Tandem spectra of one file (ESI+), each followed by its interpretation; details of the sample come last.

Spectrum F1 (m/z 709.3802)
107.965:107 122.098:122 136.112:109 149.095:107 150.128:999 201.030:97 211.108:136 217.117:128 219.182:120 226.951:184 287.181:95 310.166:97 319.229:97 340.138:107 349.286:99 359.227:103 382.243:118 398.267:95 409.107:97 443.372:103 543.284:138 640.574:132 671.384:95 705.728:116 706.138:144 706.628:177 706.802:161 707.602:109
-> By mass alone: 136.112 C9H14N+, 122.098 C8H12N+. Retention 14.2 min.

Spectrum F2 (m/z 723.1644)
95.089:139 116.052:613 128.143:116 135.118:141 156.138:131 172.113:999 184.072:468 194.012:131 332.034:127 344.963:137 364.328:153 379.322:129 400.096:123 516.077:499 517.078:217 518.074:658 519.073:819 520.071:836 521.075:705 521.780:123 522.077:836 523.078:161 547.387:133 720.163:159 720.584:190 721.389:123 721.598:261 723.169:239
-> By mass alone: 135.118 C10H15+, 128.143 C8H18N+. Retention 12.8 min.

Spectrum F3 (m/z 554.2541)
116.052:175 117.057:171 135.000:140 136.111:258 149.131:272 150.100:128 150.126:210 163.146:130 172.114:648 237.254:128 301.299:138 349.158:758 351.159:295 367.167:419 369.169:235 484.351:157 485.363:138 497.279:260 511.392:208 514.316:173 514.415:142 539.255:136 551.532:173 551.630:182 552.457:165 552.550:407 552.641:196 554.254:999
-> Best ion formula, uncertain: C26H40N3O8S+. The call may need more than this one scan. Retention 14.0 min.
Candidates for C26H39N3O8S [M+H]+, with the chance of each: CC(C)CN(CC(O)C(N)Cc1ccccc1)S(=O)(=O)c1ccc(NC2OC(CO)C(O)C(O)C2O)cc1 (in silico), p=12%; something else, p=88%
Assigned peaks: 116.052 C5H10NS+; 136.111 C9H14N+; 149.131 C11H17+; 150.126 C10H16N+; 172.114 C9H18NS+; 367.167 C18H27N2O4S+; 554.254 precursor

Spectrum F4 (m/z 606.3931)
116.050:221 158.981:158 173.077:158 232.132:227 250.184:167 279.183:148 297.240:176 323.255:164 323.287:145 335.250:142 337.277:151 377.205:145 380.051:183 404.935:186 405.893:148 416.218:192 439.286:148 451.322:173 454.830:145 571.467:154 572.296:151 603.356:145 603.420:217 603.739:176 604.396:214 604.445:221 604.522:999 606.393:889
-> By mass alone: 116.050 C8H6N+. Retention 12.2 min.

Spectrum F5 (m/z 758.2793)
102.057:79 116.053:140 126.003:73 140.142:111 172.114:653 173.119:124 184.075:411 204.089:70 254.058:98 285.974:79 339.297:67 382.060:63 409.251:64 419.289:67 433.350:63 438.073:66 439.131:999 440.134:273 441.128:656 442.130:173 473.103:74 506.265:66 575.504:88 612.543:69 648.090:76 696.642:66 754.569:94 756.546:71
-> By mass alone: 140.142 C9H18N+. Retention 12.7 min.

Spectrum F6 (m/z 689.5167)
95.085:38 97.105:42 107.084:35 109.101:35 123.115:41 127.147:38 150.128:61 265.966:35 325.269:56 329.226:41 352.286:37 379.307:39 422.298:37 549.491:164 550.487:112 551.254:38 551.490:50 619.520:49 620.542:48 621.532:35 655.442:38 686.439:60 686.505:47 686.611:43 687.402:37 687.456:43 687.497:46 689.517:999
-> Best ion formula, uncertain: C38H74O8P+. Retention 13.3 min.

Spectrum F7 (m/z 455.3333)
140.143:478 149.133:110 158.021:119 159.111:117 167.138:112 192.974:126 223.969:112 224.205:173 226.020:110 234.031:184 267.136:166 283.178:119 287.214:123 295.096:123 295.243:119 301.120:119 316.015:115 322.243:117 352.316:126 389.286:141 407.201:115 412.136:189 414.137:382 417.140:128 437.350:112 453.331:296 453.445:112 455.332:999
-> By mass alone: 149.133 C11H17+, 140.143 C9H18N+. Retention 12.4 min.

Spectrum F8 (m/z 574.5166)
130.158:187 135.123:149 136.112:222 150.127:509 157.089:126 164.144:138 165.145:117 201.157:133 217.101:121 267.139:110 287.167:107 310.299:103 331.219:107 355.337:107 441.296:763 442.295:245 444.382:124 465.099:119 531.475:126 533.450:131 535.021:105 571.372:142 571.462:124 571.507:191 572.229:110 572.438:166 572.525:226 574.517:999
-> By mass alone: 164.144 C11H18N+, 136.112 C9H14N+, 130.158 C8H20N+. Retention 13.7 min.

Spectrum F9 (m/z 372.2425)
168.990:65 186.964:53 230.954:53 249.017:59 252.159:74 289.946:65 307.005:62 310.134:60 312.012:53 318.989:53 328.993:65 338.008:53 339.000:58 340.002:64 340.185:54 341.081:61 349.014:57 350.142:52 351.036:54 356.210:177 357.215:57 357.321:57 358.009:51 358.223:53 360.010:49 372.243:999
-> Tentatively Gentian violet cation, CN(C)c1ccc(C(=C2C=CC(=[N+](C)C)C=C2)c2ccc(N(C)C)cc2)cc1 (C25H30N3, [M]+). Retention 8.1 min.

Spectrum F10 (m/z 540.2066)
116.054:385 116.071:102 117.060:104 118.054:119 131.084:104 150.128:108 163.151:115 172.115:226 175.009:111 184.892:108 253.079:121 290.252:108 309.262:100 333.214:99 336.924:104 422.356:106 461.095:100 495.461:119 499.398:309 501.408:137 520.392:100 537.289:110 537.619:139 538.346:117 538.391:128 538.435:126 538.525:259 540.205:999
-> By mass alone: 150.128 C10H16N+, 116.071 C5H10NO2+. Retention 14.2 min.

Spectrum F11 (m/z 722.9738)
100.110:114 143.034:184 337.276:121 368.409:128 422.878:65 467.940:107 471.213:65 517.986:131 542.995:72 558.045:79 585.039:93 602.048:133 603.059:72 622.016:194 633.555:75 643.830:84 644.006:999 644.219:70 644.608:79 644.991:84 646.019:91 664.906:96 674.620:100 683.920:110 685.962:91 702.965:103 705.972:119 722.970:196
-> Mass differences fit HF to 702.965. By mass alone: 100.110 C6H14N+. Retention 0.8 min.

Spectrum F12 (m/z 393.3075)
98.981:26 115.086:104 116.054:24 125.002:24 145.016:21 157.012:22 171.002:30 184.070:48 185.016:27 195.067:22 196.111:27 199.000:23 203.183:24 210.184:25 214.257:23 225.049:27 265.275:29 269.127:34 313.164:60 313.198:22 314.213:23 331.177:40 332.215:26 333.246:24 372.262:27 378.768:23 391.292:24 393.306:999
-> By mass alone: 115.086 C5H11N2O+. Retention 12.3 min.

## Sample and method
Organism: Veillonella sp. 6127
Acquired on: maXis
Material: biofilm extract
Data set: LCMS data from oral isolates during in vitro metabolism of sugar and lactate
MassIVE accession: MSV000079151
